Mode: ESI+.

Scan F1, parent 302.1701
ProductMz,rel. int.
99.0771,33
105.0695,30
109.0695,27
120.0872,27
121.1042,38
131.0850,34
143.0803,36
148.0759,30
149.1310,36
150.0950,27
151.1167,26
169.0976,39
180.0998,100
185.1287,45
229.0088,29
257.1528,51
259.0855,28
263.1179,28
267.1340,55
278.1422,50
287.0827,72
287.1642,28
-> Ion formula probably C16H25NNaO3+. Another ion of the same compound would help confirm this. It comes off at 220 s.

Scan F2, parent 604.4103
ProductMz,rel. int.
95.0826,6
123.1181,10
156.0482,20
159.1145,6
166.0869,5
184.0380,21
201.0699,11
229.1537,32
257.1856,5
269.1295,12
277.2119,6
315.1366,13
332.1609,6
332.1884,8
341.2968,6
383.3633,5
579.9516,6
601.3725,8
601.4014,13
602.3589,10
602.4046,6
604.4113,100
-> Not annotated. It comes off at 484 s.

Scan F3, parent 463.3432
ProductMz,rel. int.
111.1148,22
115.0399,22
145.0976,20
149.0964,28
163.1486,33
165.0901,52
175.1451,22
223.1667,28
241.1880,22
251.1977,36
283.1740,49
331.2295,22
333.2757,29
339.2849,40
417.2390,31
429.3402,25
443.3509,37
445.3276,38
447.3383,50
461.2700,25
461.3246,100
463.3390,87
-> Low-mass fragments fit 149.0964 C10H13O+. It comes off at 542 s.

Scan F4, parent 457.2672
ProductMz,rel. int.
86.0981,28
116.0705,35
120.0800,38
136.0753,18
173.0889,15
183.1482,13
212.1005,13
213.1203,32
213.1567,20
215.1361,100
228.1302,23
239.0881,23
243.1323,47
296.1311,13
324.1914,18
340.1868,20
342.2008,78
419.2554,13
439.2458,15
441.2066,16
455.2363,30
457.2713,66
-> Low-mass fragments fit 136.0753 C8H10NO+, 120.0800 C8H10N+, 116.0705 C5H10NO2+. Often a marker: 136.0753 (tyrosine immonium), 120.0800 (phenylalanine immonium); isomers are possible. It comes off at 161 s.

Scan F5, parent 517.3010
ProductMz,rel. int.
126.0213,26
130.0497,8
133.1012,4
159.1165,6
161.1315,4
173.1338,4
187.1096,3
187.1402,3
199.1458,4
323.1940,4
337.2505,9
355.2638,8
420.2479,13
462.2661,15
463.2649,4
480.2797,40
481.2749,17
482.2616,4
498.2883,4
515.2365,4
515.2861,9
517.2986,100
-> The ion is C26H46NO7S+. Likely class: Steroids and steroid derivatives. What was isolated is the M+1 isotope of that ion. It comes off at 234 s.

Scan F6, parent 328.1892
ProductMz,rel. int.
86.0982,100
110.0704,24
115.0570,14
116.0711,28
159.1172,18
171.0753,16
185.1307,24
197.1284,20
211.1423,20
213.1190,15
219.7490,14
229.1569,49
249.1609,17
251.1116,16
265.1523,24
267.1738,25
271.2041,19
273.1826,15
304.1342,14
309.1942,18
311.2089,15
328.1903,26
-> Ion formula probably C20H26NO3+. Much of the strong signal is not assigned to this ion. It comes off at 165 s.

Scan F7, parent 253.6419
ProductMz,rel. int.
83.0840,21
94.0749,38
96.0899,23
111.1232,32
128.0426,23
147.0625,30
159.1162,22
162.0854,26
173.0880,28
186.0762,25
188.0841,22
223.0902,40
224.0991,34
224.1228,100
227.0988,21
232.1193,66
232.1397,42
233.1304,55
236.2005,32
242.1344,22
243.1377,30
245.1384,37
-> No annotation. It comes off at 376 s.

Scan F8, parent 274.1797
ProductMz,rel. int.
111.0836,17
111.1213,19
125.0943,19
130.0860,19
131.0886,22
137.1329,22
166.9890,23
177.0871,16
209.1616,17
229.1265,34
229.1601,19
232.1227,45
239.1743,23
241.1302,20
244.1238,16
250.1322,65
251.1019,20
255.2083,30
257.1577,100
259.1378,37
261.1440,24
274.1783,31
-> Low-mass fragments fit 137.1329 C10H17+, 130.0860 C6H12NO2+. It comes off at 291 s.

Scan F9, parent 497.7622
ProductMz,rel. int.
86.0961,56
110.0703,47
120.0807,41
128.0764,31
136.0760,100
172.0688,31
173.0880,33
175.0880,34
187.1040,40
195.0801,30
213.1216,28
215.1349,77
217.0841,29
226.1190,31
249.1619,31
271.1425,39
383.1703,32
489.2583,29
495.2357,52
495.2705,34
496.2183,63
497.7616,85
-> Low-mass fragments fit 136.0760 C8H10NO+, 120.0807 C8H10N+, 110.0703 C5H8N3+, 86.0961 C5H12N+. Often a marker: 136.0760 (tyrosine immonium), 120.0807 (phenylalanine immonium), 110.0703 (histidine immonium); isomers are possible. It comes off at 154 s.

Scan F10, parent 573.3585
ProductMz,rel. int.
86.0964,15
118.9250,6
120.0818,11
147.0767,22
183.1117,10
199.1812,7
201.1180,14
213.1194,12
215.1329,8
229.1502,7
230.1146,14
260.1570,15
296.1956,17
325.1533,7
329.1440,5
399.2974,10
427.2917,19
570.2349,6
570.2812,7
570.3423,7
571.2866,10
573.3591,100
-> Low-mass fragments fit 86.0964 C5H12N+. Often a marker: 86.0964 (leucine or isoleucine immonium); isomers are possible. It comes off at 182 s.

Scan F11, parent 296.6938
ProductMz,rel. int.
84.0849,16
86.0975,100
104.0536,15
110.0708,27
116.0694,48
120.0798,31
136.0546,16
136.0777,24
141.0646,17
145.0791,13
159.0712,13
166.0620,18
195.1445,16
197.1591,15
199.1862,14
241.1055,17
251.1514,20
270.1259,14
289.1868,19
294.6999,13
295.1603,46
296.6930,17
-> No confident match or formula. It comes off at 151 s.

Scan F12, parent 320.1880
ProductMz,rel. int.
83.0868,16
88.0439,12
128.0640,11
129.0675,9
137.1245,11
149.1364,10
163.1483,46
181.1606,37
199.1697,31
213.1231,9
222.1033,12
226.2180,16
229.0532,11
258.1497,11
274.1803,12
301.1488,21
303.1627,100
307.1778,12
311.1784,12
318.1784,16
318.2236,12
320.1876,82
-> Ion formula probably C15H30NO4S+. This scan alone may not settle the call. It comes off at 301 s.

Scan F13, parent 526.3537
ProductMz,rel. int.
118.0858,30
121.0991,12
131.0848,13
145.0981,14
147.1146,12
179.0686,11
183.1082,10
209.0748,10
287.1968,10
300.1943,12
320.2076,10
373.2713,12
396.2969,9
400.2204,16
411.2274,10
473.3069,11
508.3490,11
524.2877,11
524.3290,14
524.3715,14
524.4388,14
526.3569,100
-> Ion formula probably C29H52NO5S+. It comes off at 307 s.

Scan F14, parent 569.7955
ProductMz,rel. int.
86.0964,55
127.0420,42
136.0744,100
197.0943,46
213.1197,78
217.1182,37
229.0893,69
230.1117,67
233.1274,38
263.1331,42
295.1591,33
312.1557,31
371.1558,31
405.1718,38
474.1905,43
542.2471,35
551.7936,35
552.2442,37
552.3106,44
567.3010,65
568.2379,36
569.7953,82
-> Low-mass fragments fit 86.0964 C5H12N+. Often a marker: 86.0964 (leucine or isoleucine immonium); isomers are possible. It comes off at 164 s.

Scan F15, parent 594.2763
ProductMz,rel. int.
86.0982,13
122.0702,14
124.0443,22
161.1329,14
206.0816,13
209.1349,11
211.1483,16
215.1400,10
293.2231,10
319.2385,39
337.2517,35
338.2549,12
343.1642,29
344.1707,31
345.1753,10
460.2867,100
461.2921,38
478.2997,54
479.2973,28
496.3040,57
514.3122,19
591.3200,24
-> Losses from the precursor: HPO3 to 514.3122. Low-mass fragments fit 122.0702 C6H8N3+. It comes off at 262 s.

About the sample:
Organism or sample type: Mus musculus
Instrument: maXis
Sample: health: FVB, NASH driven HCC, no IgA; treatment: high-fat diet; extract: ethanol-water (9:1); method: reverse phase C18, ESI positive, maXis Impact HD; genotype: Iga knockout; material: feces; time: 5 months; antibiotics: none; strain: FVB
Title: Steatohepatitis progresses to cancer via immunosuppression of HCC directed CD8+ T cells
